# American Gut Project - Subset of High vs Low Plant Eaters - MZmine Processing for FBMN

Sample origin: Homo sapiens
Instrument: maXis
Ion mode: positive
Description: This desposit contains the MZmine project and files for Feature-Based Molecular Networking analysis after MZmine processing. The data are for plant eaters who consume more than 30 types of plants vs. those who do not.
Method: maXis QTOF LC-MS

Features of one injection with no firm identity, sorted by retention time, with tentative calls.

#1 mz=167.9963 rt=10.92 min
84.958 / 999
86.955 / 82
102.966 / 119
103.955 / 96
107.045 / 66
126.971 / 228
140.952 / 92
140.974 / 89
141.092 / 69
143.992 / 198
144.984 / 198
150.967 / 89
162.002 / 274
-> Reads as inorganic or metal-containing ion. Confidence 0.80.

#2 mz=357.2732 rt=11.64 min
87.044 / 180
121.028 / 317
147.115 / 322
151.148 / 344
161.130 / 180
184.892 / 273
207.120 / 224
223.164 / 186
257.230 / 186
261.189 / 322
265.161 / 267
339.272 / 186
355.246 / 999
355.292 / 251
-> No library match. No confident formula. Fragments with one fitting formula: 151.148 C11H19+, 87.044 C4H7O2+.

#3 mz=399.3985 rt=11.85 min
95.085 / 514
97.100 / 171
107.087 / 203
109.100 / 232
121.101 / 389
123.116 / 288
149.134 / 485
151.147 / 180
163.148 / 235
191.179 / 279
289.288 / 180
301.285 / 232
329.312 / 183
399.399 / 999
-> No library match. No confident formula. Fragments with one fitting formula: 163.148 C12H19+, 151.147 C11H19+, 123.116 C9H15+, 121.101 C9H13+, 97.100 C7H13+, 95.085 C7H11+.

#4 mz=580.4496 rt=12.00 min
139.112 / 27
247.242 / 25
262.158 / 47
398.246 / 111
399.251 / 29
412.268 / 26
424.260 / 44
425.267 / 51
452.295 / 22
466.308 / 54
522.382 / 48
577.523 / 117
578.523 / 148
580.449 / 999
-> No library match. No confident formula. Fragments with one fitting formula: 139.112 C9H15O+.

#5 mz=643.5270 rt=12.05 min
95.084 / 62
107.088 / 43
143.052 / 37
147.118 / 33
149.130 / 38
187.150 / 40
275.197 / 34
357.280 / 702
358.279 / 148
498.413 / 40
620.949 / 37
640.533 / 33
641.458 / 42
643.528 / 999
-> Likely formula C41H70O5 ([M+H]+, ion C41H71O5+).

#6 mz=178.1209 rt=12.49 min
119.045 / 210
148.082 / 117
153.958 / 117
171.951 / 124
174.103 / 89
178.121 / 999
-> The ion is C11H16NO+. This scan alone may not settle the call.

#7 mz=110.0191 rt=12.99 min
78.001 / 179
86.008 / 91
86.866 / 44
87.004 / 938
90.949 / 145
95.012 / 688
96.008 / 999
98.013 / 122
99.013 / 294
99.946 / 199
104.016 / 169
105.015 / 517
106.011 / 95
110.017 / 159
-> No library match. No confident formula.

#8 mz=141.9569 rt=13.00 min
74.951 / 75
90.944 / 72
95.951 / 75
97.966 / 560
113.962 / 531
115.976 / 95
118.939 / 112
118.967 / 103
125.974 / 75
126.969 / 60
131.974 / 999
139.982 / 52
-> Reads as inorganic or metal-containing ion. Confidence 0.80.
